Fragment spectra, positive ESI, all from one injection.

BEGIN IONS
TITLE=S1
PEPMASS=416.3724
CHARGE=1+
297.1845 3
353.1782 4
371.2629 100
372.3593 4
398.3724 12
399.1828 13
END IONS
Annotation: The ion is C24H50NO4+. This scan alone may not settle the call. Much of the strong signal is not assigned to this ion. tR 1955 s.

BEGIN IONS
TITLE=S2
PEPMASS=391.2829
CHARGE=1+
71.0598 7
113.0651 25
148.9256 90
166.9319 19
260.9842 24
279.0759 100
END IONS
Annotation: Ion formula probably C24H39O4+. This scan alone may not settle the call. Much of the strong signal is not assigned to this ion. tR 1957 s.

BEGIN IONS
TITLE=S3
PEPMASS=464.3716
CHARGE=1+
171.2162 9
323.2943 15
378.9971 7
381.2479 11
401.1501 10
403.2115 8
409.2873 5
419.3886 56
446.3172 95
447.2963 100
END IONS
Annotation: Ion formula probably C28H50NO4+. Much of the strong signal is not assigned to this ion. tR 1960 s.

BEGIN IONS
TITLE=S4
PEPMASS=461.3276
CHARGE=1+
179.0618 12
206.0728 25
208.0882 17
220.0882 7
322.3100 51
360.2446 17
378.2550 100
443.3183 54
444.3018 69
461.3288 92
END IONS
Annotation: Losses from the precursor: NH3 to 444.3018, H2O to 443.3183. Formula candidates: C28H46ClN2O+ (100% of fragment height). The first would be C28H45ClN2O as [M+H]+. Assuming C28H46ClN2O+: assigned ions: 444.3018 C28H43ClNO+, 443.3183 C28H44ClN2+, 378.2550 C23H37ClNO+, 360.2446 C23H35ClN+, 322.3100 C21H40NO+, 220.0882 C13H15ClN+, 208.0882 C12H15ClN+, 206.0728 C12H13ClN+, 179.0618 C11H12Cl+. tR 1966 s.

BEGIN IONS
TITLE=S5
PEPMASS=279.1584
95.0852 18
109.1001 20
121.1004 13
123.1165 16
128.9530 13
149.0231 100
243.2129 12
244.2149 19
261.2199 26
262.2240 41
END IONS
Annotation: C16H23O4+; most likely C16H22O4 as [M+H]+. No structure assigned. Class: Benzene and substituted derivatives. This scan alone may not settle the call. tR 1978 s.
Annotated peaks: 95.0852 C7H11+; 109.1001 C8H13+; 121.1004 C9H13+; 123.1165 C9H15+; 149.0231 C8H5O3+
Possible structures for C16H22O4 [M+H]+ (probability): Dibutyl phthalate, CCCCOC(=O)c1ccccc1C(=O)OCCCC: 30%; Diisobutyl phthalate, CC(C)COC(=O)c1ccccc1C(=O)OCC(C)C: 10%; MEHP, CCCCC(CC)COC(=O)c1ccccc1C(=O)O: 4%; something else: 56%

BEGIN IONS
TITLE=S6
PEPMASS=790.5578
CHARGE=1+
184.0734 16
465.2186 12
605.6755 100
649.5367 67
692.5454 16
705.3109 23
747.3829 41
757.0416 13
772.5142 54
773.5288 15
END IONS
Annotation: Ion formula probably C42H81NO10P+. tR 1982 s.

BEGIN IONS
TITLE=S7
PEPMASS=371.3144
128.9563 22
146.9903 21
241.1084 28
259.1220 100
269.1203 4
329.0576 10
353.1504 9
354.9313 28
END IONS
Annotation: The ion is C22H43O4+. This scan alone may not settle the call. Much of the strong signal is not assigned to this ion. tR 1989 s.

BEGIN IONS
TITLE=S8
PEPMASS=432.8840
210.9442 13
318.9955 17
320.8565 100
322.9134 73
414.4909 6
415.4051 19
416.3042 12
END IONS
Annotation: Likely inorganic or metal-containing ion. This scan alone may not settle the call. tR 1991 s.

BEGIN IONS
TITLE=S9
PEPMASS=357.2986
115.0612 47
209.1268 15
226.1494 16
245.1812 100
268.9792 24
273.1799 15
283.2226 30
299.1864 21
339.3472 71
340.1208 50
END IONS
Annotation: Ion formula probably C21H41O4+. This scan alone may not settle the call. Much of the strong signal is not assigned to this ion. tR 1995 s.

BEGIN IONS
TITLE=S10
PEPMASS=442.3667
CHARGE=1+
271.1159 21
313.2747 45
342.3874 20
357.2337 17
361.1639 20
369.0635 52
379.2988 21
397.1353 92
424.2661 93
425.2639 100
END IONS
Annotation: Ion formula probably C29H48NO2+. This scan alone may not settle the call. Much of the strong signal is not assigned to this ion. tR 2000 s.

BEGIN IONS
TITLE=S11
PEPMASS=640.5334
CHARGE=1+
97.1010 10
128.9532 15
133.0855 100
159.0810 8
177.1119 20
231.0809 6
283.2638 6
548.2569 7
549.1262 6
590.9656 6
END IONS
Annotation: Fragments with one fitting formula: 133.0855 C6H13O3+, 97.1010 C7H13+. tR 2001 s.

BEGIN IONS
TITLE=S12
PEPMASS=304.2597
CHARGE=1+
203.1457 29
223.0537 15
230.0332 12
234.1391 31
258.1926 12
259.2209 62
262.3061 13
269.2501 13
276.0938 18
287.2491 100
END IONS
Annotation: The ion is C18H35NNaO+. This ion alone may not settle the call. tR 2004 s.

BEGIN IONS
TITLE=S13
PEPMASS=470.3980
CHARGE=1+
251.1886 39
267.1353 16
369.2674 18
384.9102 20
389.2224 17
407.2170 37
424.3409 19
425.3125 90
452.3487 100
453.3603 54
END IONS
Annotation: Ion formula probably C31H52NO2+. This scan alone may not settle the call. tR 2006 s.

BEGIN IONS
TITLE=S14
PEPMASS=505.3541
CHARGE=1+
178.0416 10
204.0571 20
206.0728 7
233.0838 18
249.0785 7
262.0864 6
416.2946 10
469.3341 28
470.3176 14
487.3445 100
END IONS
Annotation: Ion formula probably C30H50ClN2O2+. This ion alone may not settle the call. tR 2010 s.
Annotated peaks: 178.0416 C10H9ClN+; 204.0571 C12H11ClN+; 206.0728 C12H13ClN+; 233.0838 C13H14ClN2+; 249.0785 C13H14ClN2O+; 416.2946 C26H41ClN2+•; 469.3341 C30H46ClN2+ (loss of 2 H2O); 470.3176 C30H45ClNO+ (loss of H2O + NH3); 487.3445 C30H48ClN2O+ (loss of H2O)

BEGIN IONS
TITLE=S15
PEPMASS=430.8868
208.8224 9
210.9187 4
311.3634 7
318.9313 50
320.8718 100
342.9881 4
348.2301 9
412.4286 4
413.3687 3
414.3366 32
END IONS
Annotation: Likely inorganic or metal-containing ion. tR 2013 s.

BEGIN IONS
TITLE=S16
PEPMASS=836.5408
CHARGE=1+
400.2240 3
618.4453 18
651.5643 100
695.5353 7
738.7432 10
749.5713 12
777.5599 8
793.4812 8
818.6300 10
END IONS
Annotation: The ion is C46H79NO10P+. Class: Glycerophospholipids. This scan alone may not settle the call. tR 2016 s.
Annotated peaks: 618.4453 C37H62O7+•; 695.5353 C41H76O6P+

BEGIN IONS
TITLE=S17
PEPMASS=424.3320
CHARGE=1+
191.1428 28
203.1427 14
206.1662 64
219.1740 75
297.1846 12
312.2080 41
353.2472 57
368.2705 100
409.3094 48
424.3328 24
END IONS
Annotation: Losses from the precursor: C4H8 to 368.2705. Formula candidates: C25H47NO2P+ (100% of fragment height). tR 2016 s.

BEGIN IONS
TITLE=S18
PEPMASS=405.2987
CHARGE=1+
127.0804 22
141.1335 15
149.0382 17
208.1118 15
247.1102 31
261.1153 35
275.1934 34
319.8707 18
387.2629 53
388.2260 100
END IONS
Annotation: Ion formula probably C25H41O4+. This scan alone may not settle the call. Much of the strong signal is not assigned to this ion. tR 2021 s.

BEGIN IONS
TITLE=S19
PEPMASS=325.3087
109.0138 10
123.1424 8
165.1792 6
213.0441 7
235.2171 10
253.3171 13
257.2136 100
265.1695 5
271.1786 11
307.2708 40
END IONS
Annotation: Ion formula probably C21H41O2+. This scan alone may not settle the call. Much of the strong signal is not assigned to this ion. tR 2034 s.

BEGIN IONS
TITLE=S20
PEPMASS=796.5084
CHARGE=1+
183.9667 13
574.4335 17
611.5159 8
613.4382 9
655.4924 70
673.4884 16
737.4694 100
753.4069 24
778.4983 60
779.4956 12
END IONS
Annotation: Losses from the precursor: H2O to 778.4983, C2H8NO4P to 655.4924. tR 2037 s.

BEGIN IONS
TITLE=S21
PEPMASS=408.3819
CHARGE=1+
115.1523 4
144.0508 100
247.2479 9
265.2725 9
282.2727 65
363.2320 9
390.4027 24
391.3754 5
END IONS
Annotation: The ion is C26H50NO2+. This scan alone may not settle the call. Much of the strong signal is not assigned to this ion. tR 2043 s.

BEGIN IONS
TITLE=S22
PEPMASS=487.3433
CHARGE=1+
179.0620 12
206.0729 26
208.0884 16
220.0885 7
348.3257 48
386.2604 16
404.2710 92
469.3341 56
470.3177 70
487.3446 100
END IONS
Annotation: Losses from the precursor: NH3 to 470.3177, H2O to 469.3341. Formula candidates: C30H48ClN2O+ (100% of fragment height). The first would be C30H47ClN2O as [M+H]+. Assuming C30H48ClN2O+: fragment formulas: 470.3177 C30H45ClNO+, 469.3341 C30H46ClN2+, 404.2710 C25H39ClNO+, 386.2604 C25H37ClN+, 348.3257 C23H42NO+, 220.0885 C13H15ClN+, 208.0884 C12H15ClN+, 206.0729 C12H13ClN+, 179.0620 C11H12Cl+. tR 2055 s.

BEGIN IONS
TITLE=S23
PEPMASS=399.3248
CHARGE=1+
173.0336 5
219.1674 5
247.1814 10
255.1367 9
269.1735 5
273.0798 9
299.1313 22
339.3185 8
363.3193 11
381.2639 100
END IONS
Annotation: Ion formula probably C27H43O2+. This scan alone may not settle the call. Much of the strong signal is not assigned to this ion. tR 2057 s.

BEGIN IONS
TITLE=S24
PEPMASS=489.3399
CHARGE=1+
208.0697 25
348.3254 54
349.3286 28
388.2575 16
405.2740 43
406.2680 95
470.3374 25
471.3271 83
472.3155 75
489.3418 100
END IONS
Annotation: Losses from the precursor: NH3 to 472.3155. tR 2066 s.

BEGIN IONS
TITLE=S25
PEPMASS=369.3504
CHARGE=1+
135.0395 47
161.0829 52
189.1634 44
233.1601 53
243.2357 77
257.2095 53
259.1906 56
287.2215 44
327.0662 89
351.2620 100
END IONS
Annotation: The ion is C27H45+. This scan alone may not settle the call. Much of the strong signal is not assigned to this ion. tR 2071 s.

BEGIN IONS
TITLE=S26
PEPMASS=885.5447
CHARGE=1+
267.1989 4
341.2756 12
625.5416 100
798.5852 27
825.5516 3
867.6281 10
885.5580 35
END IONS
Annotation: A weak lead: PI 38:5, C47H81O13P, [M+H]+. This scan alone may not settle the call. tR 2073 s.
Annotated peaks: 625.5416 C38H73O6+

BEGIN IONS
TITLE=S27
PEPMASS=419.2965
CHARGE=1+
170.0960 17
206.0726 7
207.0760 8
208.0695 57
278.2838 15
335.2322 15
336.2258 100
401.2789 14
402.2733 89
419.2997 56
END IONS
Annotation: Fragments with one fitting formula: 170.0960 C12H12N+. Formula candidates: C21H40N4NaO3+ (82% of fragment height). tR 2073 s.

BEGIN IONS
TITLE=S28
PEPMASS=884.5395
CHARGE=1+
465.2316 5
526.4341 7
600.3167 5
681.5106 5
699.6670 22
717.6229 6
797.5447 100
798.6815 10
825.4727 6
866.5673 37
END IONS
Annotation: Ion formula probably C50H79NO10P+. This scan alone may not settle the call. tR 2082 s.
Annotated peaks: 797.5447 C48H78O7P+ (loss of C2HNO3); 825.4727 C47H70O10P+ (loss of C3H9N)

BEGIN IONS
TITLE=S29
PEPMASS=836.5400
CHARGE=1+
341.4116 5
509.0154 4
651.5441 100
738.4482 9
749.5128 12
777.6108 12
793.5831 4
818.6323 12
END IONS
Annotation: Ion formula probably C46H79NO10P+. Class: Glycerophospholipids. tR 2085 s.
Annotated peaks: 651.5441 C40H76O4P+; 738.4482 C43H65NO7P+ (loss of C3H14O3)

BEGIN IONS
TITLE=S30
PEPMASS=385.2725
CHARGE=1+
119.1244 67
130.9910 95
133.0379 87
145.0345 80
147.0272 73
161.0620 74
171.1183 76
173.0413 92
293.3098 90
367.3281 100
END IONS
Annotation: Ion formula probably C25H37O3+. This scan alone may not settle the call. Much of the strong signal is not assigned to this ion. tR 2086 s.

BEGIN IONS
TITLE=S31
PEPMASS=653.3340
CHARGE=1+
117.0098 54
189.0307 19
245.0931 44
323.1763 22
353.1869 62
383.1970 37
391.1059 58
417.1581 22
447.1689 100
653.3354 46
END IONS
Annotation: Ion formula probably C34H55O8P2+. tR 2089 s.
Annotated peaks: 189.0307 C7H10O4P+; 245.0931 C11H18O4P+; 323.1763 C18H28O3P+; 353.1869 C19H30O4P+; 383.1970 C20H32O5P+; 391.1059 C16H25O7P2+; 417.1581 C19H31O6P2+; 447.1689 C20H33O7P2+; 653.3354 C34H55O8P2+ precursor

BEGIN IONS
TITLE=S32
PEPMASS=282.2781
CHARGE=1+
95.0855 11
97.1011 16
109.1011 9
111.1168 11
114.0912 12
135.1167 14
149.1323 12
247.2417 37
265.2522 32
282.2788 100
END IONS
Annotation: A weak lead: FA 18:1 amide, C18H35NO, [M+H]+. tR 2096 s.
Annotated peaks: 95.0855 C7H11+; 97.1011 C7H13+; 109.1011 C8H13+; 111.1168 C8H15+; 114.0912 C6H12NO+; 135.1167 C10H15+; 149.1323 C11H17+; 247.2417 C18H31+ (loss of H2O + NH3); 265.2522 C18H33O+ (loss of NH3); 282.2788 C18H36NO+ precursor

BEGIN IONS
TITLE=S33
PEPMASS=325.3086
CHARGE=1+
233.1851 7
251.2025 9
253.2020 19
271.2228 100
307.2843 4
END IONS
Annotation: The ion is C21H41O2+. This scan alone may not settle the call. Much of the strong signal is not assigned to this ion. tR 2120 s.

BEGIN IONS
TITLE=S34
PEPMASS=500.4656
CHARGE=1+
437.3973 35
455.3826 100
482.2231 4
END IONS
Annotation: Ion formula probably C30H62NO4+. This scan alone may not settle the call. Much of the strong signal is not assigned to this ion. tR 2123 s.

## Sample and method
Species: Mus musculus
MS platform: LTQ Orbitrap Velos
Preparation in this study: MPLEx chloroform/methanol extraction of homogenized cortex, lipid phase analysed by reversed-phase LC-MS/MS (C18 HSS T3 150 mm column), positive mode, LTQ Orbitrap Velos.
Strain: C57BL/6J
Extract: MPLEx chloroform/methanol, lipid phase
Treatment: West Nile virus E218A mutant
Time: 4 days
Method: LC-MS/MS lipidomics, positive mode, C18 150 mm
Material: brain cortex
Data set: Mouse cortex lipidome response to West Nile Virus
Keywords: omics, lipidomics, WNV
